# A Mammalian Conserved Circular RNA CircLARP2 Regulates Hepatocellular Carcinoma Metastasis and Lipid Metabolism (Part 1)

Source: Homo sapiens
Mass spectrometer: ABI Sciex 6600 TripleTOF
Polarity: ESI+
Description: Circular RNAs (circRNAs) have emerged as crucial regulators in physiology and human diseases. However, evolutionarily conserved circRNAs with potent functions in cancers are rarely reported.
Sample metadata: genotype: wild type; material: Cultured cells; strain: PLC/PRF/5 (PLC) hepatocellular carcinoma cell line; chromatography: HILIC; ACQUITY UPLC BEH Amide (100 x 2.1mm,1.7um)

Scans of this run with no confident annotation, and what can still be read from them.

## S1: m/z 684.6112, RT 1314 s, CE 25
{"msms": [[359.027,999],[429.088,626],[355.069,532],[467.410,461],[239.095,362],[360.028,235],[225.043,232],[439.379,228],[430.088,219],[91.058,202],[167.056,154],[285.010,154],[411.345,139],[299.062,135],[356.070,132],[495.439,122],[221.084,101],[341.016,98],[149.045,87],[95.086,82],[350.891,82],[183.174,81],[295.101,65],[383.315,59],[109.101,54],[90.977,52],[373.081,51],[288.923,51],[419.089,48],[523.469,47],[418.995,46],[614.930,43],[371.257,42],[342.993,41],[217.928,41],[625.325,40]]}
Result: Likely siloxane background ion. The spectrum may be mixed.

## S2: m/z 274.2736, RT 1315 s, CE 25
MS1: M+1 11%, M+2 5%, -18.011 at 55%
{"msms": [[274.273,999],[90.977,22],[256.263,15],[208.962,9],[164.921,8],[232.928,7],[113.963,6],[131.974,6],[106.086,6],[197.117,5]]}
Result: Ion formula probably C16H36NO2+.

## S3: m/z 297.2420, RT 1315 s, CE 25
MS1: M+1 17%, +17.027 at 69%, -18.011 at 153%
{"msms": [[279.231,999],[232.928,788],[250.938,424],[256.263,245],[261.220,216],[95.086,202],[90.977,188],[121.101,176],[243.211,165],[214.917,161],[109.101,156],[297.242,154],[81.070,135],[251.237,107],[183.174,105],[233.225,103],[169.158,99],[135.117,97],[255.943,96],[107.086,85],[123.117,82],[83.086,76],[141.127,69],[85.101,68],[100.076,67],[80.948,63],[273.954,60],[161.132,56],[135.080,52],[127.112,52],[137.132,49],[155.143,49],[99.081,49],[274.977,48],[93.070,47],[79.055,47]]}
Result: Composition C18H33O3+; not identified further.

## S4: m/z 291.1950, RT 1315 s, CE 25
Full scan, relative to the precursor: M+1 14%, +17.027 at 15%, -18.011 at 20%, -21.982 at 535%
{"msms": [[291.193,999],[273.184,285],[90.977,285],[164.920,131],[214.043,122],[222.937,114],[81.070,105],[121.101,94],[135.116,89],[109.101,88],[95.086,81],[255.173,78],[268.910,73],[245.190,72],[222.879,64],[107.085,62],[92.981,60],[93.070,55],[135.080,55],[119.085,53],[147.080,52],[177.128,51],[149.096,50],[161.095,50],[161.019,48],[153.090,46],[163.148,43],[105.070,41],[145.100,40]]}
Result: Precursor loses H2O to 273.184, CH2O2 to 245.190. Low-mass fragments fit 149.096 C10H13O+, 135.116 C10H15+, 121.101 C9H13+, 109.101 C8H13+, 107.085 C8H11+, 105.070 C8H9+, 95.086 C7H11+, 93.070 C7H9+, 81.070 C6H9+. Formula: undetermined. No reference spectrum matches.

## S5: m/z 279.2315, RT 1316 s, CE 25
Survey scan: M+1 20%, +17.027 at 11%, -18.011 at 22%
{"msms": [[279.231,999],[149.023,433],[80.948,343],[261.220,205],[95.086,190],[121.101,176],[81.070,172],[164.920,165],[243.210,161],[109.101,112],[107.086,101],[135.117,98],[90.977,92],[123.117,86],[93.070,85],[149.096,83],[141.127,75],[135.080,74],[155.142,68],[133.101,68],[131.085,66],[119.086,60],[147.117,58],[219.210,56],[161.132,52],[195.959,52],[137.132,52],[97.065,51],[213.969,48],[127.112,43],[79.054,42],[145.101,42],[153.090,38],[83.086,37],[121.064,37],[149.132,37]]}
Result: Composition C18H31O2+; not identified further. Class: Fatty Acyls.
Peak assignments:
279.231 precursor
243.210 C18H27+ (loss of 2 H2O)
161.132 C12H17+
153.090 C9H13O2+
149.132 C11H17+
149.096 C10H13O+
147.117 C11H15+
145.101 C11H13+
141.127 C9H17O+
137.132 C10H17+
135.117 C10H15+
135.080 C9H11O+
133.101 C10H13+
131.085 C10H11+
127.112 C8H15O+
123.117 C9H15+
121.101 C9H13+
121.064 C8H9O+
119.086 C9H11+
109.101 C8H13+
107.086 C8H11+
97.065 C6H9O+
95.086 C7H11+
93.070 C7H9+
83.086 C6H11+
81.070 C6H9+
79.054 C6H7+

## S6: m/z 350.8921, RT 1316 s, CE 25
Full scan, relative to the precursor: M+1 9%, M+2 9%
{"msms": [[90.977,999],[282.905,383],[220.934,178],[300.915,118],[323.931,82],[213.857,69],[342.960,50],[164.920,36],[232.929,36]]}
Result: Likely inorganic or metal-containing ion.

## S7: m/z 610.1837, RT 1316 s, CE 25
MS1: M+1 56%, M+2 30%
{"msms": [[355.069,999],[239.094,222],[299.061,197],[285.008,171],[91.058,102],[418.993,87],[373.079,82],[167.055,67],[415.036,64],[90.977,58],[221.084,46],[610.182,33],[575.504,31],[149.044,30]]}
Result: Likely siloxane background ion.

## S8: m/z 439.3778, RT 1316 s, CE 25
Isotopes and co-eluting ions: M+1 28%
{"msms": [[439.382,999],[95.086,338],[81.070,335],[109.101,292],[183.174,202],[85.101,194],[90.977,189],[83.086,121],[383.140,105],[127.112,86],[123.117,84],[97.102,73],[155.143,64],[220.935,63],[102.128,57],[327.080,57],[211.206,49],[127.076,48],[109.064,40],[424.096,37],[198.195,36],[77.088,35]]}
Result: Low-mass fragments fit 155.143 C10H19O+, 127.112 C8H15O+, 127.076 C7H11O2+, 123.117 C9H15+, 109.101 C8H13+, 102.128 C6H16N+, 97.102 C7H13+, 95.086 C7H11+, 85.101 C6H13+, 83.086 C6H11+, 81.070 C6H9+. Formula: undetermined. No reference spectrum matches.

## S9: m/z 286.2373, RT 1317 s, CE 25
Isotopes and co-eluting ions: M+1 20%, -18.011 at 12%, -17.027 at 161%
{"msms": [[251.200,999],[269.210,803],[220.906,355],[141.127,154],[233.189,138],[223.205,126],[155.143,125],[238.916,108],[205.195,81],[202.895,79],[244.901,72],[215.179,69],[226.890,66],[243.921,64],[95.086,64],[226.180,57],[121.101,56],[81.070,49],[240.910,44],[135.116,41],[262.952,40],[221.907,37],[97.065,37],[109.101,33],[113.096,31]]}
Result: Ion C16H32NO3+, likely [M+NH4]+ of C16H28O3; structure open.
Peak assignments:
269.210 C16H29O3+ (loss of NH3)
251.200 C16H27O2+ (loss of H2O + NH3)
233.189 C16H25O+ (loss of 2 H2O + NH3)
226.180 C13H24NO2+ (loss of C3H8O)
215.179 C16H23+ (loss of H9NO3)
205.195 C15H25+ (loss of CH7NO3)
155.143 C10H19O+
141.127 C9H17O+
135.116 C10H15+
121.101 C9H13+
95.086 C7H11+
81.070 C6H9+

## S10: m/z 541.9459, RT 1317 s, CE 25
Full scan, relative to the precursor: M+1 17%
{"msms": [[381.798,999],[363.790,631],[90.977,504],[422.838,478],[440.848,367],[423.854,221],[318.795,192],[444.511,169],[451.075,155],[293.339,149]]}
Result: Likely inorganic or metal-containing ion.

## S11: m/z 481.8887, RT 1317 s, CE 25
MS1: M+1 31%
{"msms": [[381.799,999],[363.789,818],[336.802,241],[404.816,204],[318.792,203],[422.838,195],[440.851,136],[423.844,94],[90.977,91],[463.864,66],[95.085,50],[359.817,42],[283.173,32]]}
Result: Likely inorganic or metal-containing ion.

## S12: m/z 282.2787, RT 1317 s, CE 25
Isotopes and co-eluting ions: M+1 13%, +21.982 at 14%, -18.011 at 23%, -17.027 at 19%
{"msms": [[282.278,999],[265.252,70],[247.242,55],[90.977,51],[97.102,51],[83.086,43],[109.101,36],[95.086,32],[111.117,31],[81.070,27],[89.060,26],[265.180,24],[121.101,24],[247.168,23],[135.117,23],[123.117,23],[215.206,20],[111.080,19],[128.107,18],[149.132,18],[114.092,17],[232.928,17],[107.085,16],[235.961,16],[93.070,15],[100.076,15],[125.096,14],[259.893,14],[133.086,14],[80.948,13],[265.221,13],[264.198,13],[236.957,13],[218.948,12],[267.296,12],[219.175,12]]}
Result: Composition C18H36NO+; not identified further.
Peak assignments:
282.278 precursor
247.242 C18H31+ (loss of H2O + NH3)
149.132 C11H17+
135.117 C10H15+
128.107 C7H14NO+
125.096 C8H13O+
123.117 C9H15+
121.101 C9H13+
114.092 C6H12NO+
111.117 C8H15+
111.080 C7H11O+
109.101 C8H13+
107.085 C8H11+
100.076 C5H10NO+
97.102 C7H13+
95.086 C7H11+
93.070 C7H9+
83.086 C6H11+
81.070 C6H9+

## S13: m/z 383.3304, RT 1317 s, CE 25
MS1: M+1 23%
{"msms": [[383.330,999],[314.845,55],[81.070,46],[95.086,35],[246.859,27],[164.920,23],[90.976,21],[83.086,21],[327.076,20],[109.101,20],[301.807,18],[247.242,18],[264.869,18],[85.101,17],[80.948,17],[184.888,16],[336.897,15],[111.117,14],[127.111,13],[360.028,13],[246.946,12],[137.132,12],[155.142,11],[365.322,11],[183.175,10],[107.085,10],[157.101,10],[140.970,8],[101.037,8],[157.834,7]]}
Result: Ion formula probably C27H43O+. The call may need more than this one scan.

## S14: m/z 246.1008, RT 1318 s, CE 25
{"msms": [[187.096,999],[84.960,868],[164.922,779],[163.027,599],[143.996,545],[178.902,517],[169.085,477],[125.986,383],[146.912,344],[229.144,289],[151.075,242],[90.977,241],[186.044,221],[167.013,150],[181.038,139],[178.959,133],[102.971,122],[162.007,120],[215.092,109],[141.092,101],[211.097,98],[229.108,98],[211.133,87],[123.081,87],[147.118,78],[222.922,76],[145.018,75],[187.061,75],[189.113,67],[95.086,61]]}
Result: Low-mass fragments fit 141.092 C8H13O2+, 123.081 C8H11O+, 95.086 C7H11+. Formula: undetermined. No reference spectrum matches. The spectrum may be mixed.

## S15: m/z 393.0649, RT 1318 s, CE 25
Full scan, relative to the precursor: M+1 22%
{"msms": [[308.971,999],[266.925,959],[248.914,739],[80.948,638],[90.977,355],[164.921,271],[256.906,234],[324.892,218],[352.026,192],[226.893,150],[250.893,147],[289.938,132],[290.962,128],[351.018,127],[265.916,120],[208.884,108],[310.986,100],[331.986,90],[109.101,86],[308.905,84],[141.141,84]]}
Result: Likely inorganic or metal-containing ion.

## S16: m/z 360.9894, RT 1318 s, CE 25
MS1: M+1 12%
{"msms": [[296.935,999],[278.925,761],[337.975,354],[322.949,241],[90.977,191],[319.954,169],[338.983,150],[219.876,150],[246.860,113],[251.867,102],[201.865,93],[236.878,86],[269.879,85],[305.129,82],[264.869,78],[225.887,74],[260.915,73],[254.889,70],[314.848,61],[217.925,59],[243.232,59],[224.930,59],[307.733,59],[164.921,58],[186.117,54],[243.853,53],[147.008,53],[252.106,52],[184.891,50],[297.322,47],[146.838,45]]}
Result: Likely inorganic or metal-containing ion.
